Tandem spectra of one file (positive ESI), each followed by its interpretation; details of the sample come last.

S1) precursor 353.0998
353.100 (999) <C18H18NaO6+ (precursor)>
335.221 (160)
183.102 (173) <C10H15O3+>
167.106 (168) <C10H15O2+>
165.091 (201) <C10H13O2+>
163.112 (149) <C11H15O+>
151.112 (178) <C10H15O+>
149.096 (201) <C10H13O+>
147.117 (159) <C11H15+>
137.096 (170) <C9H13O+>
135.080 (184)
133.101 (201)
127.112 (148)
125.096 (283)
125.060 (169) <C7H9O2+>
123.080 (289)
121.101 (231)
119.085 (235) <C9H11+>
111.080 (246) <C7H11O+>
109.101 (217) <C8H13+>
109.065 (225) <C7H9O+>
107.085 (312) <C8H11+>
105.070 (152) <C8H9+>
99.080 (209) <C6H11O+>
99.044 (358) <C5H7O2+>
97.065 (191) <C6H9O+>
95.086 (335) <C7H11+>
95.049 (202) <C6H7O+>
93.070 (508) <C7H9+>
85.065 (223) <C5H9O+>
83.049 (176) <C5H7O+>
81.070 (320) <C6H9+>
71.086 (155) <C5H11+>
71.049 (160) <C4H7O+>
69.070 (138) <C5H9+>
67.055 (148) <C5H7+>
-> Best ion formula, uncertain: C18H18NaO6+. This scan alone may not settle the call. Retention time: 3.3 min.

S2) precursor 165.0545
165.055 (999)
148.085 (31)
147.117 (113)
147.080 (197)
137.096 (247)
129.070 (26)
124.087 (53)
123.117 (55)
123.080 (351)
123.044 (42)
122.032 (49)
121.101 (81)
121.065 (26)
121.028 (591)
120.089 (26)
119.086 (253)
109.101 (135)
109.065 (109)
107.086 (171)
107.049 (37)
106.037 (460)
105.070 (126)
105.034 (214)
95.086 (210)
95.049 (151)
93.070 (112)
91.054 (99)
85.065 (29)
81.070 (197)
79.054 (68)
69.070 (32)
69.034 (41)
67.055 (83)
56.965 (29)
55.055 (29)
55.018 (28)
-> Composition C9H9O3+; not identified further. Retention time: 3.3 min.

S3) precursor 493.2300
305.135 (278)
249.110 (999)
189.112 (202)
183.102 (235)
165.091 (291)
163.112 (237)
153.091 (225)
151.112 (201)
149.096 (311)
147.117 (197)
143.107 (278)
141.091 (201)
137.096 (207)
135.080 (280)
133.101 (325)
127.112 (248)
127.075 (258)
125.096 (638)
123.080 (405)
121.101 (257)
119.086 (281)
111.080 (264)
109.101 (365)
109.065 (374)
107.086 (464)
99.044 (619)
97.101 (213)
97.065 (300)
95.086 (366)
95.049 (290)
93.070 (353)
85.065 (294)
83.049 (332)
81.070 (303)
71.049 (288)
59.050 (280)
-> Small ions: 151.112 C10H15O+, 147.117 C11H15+, 119.086 C9H11+, 109.101 C8H13+, 107.086 C8H11+, 97.101 C7H13+, 95.086 C7H11+, 93.070 C7H9+, 81.070 C6H9+, 59.050 C3H7O+. No confident formula. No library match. Retention time: 3.3 min.

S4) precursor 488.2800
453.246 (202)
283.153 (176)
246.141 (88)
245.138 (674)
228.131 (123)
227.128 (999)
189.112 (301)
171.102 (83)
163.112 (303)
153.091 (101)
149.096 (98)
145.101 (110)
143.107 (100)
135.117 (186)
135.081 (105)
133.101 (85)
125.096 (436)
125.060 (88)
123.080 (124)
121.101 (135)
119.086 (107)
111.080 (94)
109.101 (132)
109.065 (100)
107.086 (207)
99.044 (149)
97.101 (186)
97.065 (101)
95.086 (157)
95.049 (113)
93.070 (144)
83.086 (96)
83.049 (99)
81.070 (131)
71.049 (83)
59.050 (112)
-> Small ions: 145.101 C11H13+, 135.117 C10H15+, 119.086 C9H11+, 109.101 C8H13+, 107.086 C8H11+, 97.101 C7H13+, 95.086 C7H11+, 93.070 C7H9+, 83.086 C6H11+, 81.070 C6H9+, 71.049 C4H7O+, 59.050 C3H7O+. No confident formula. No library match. Retention time: 3.3 min.

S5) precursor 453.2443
453.245 (999) <C22H38NaO8+ (precursor)>
267.120 (86) <C12H20NaO5+>
265.141 (170) <C13H22NaO4+>
228.131 (53)
227.128 (475) <C12H19O4+>
211.094 (83) <C9H16NaO4+>
209.115 (309) <C10H18NaO3+>
189.112 (121) <C9H17O4+>
181.122 (64) <C11H17O2+>
163.112 (297) <C11H15O+>
153.091 (60) <C9H13O2+>
149.096 (46) <C10H13O+>
145.101 (117) <C11H13+>
135.117 (170) <C10H15+>
135.080 (56)
133.101 (63)
127.075 (51) <C7H11O2+>
125.096 (237)
123.117 (56) <C9H15+>
123.080 (56)
121.101 (84)
119.085 (67) <C9H11+>
111.080 (59) <C7H11O+>
109.101 (61) <C8H13+>
109.065 (59) <C7H9O+>
107.086 (164) <C8H11+>
99.044 (78) <C5H7O2+>
97.101 (162) <C7H13+>
95.085 (116) <C7H11+>
95.049 (52) <C6H7O+>
93.070 (114) <C7H9+>
83.086 (86) <C6H11+>
81.070 (98) <C6H9+>
79.054 (52) <C6H7+>
67.055 (52) <C5H7+>
55.055 (54) <C4H7+>
-> Best ion formula, uncertain: C22H38NaO8+. Another ion of the same compound would help confirm this. Retention time: 3.3 min.

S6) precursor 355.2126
189.112 (175) <C9H17O4+>
167.107 (999) <C10H15O2+>
155.107 (247) <C9H15O2+>
153.091 (265) <C9H13O2+>
151.112 (231) <C10H15O+>
149.096 (274) <C10H13O+>
149.060 (386) <C9H9O2+>
147.117 (180) <C11H15+>
143.107 (155) <C8H15O2+>
137.096 (238) <C9H13O+>
135.080 (223)
133.101 (230)
127.112 (245) <C8H15O+>
127.075 (165) <C7H11O2+>
125.096 (423)
123.080 (338)
121.101 (340)
119.085 (244) <C9H11+>
111.080 (298) <C7H11O+>
109.101 (311) <C8H13+>
109.065 (299) <C7H9O+>
107.086 (870) <C8H11+>
105.070 (164) <C8H9+>
99.080 (323) <C6H11O+>
99.044 (387) <C5H7O2+>
97.101 (186) <C7H13+>
97.065 (196) <C6H9O+>
95.086 (404) <C7H11+>
95.049 (264) <C6H7O+>
93.070 (589) <C7H9+>
85.065 (230) <C5H9O+>
83.049 (198) <C5H7O+>
81.070 (346) <C6H9+>
71.086 (254) <C5H11+>
71.049 (207) <C4H7O+>
67.055 (183) <C5H7+>
-> C19H31O6+; most likely C19H30O6 as [M+H]+. No structure assigned. Retention time: 3.3 min.

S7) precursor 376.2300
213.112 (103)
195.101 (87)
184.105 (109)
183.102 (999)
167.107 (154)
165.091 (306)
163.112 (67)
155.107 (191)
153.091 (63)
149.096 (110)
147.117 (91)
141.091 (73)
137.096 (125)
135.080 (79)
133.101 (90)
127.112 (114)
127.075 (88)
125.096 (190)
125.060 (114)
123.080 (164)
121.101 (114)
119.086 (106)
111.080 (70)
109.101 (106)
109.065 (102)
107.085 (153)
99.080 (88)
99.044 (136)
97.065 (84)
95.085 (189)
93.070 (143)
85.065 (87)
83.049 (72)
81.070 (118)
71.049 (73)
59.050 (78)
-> Small ions: 147.117 C11H15+, 119.086 C9H11+, 109.101 C8H13+, 107.085 C8H11+, 95.085 C7H11+, 93.070 C7H9+, 81.070 C6H9+, 59.050 C3H7O+. No confident formula. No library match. Retention time: 3.3 min.

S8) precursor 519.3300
245.137 (407) <C12H21O5+>
241.142 (220) <C13H21O4+>
227.128 (507) <C12H19O4+>
201.127 (501) <C14H17O+>
189.112 (404) <C9H17O4+>
163.112 (220) <C11H15O+>
161.096 (237) <C11H13O+>
159.117 (239) <C12H15+>
155.107 (274) <C9H15O2+>
153.091 (275) <C9H13O2+>
149.096 (248) <C10H13O+>
143.107 (260) <C8H15O2+>
143.086 (358) <C11H11+>
135.081 (268)
133.101 (232)
125.096 (999)
123.080 (325)
121.101 (265)
119.086 (245) <C9H11+>
111.080 (278) <C7H11O+>
109.101 (241) <C8H13+>
109.065 (361) <C7H9O+>
107.086 (522) <C8H11+>
99.044 (715) <C5H7O2+>
97.101 (412) <C7H13+>
97.065 (340) <C6H9O+>
95.086 (361) <C7H11+>
95.049 (581) <C6H7O+>
93.070 (367) <C7H9+>
85.065 (243) <C5H9O+>
83.086 (276) <C6H11+>
83.049 (424) <C5H7O+>
81.070 (456) <C6H9+>
71.049 (387) <C4H7O+>
59.050 (455) <C3H7O+>
55.055 (236) <C4H7+>
-> Best ion formula, uncertain: C25H47N2O9+. Another ion of the same compound would help confirm this. Retention time: 3.2 min.

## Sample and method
Sample origin: Homo sapiens
Mass spectrometer: Q Exactive
Material: oral cavity swab
Method: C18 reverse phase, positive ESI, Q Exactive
Extract: ethanol-water (9:1)
Time: day 7
Tags: SEED, untargeted metabolomics, fecal
